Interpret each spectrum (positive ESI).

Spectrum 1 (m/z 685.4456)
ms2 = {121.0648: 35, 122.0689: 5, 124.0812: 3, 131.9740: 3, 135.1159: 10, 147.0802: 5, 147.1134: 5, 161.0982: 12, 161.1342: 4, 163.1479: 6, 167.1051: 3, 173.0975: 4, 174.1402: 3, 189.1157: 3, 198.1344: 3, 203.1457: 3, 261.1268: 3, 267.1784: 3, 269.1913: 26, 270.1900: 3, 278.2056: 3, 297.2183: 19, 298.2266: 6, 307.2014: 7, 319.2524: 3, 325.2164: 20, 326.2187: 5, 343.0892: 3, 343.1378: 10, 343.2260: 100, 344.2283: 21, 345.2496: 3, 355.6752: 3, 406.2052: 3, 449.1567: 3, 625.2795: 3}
Possibly a dimer of the ion at 343.2260. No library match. Formula: undetermined. Small ions: 163.1479 C12H19+, 135.1159 C10H15+, 121.0648 C8H9O+. RT 5.0 min.

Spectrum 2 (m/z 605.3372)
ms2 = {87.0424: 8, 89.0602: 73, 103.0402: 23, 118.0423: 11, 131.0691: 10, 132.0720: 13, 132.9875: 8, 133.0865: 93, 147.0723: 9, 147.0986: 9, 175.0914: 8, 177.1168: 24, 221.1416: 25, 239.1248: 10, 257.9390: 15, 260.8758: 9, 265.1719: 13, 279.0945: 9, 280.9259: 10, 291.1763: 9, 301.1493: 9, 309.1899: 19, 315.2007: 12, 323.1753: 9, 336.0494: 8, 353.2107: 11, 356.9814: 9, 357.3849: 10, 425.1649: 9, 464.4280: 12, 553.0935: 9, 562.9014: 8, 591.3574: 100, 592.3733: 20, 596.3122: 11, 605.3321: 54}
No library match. Formula: undetermined. Small ions: 89.0602 C4H9O2+. Often a marker: 89.0602 (polyethylene glycol unit); isomers are possible. RT 3.0 min.

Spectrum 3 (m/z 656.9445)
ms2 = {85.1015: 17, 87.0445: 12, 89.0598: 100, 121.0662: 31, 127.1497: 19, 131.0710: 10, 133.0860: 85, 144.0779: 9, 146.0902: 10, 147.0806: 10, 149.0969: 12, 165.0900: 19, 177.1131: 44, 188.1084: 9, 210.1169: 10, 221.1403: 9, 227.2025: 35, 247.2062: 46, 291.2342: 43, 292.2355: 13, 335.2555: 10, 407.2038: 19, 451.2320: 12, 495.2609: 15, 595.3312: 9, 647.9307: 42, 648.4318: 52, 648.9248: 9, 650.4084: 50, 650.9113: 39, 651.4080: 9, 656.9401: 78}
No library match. Formula: undetermined. Small ions: 131.0710 C6H11O3+, 89.0598 C4H9O2+, 87.0445 C4H7O2+, 85.1015 C6H13+. Often a marker: 89.0598 (polyethylene glycol unit); isomers are possible. RT 6.2 min.

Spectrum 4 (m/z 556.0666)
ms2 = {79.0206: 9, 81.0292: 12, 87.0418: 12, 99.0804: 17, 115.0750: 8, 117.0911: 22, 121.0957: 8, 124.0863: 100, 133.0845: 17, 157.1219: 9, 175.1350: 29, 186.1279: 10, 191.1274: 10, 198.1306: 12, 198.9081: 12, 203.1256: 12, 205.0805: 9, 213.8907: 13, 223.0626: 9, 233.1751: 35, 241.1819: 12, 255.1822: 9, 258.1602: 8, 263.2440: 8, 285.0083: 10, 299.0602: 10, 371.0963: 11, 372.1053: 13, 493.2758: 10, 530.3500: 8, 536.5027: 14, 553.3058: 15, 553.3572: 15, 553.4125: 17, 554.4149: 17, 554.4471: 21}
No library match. Formula: undetermined. Small ions: 124.0863 C6H10N3+, 117.0911 C6H13O2+. RT 9.0 min.

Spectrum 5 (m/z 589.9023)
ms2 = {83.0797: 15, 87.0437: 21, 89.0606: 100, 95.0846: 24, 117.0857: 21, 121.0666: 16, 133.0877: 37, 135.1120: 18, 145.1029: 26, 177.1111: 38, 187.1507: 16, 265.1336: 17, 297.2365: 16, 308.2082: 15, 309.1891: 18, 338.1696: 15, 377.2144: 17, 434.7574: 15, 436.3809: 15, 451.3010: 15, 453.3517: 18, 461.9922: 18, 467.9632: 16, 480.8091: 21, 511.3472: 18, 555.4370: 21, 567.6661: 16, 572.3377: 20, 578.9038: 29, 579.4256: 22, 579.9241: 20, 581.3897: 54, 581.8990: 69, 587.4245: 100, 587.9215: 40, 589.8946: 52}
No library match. Formula: undetermined. Small ions: 135.1120 C5H15N2O2+, 95.0846 C7H11+, 87.0437 C4H7O2+. RT 7.0 min.

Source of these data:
Source: Homo sapiens
Acquired on: maXis impact HD
Material: stool (fecal swab)
Method: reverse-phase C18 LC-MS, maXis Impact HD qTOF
Extract: 90% ethanol-water
Study: American Gut Phase 1 - Metabolomics
Accession: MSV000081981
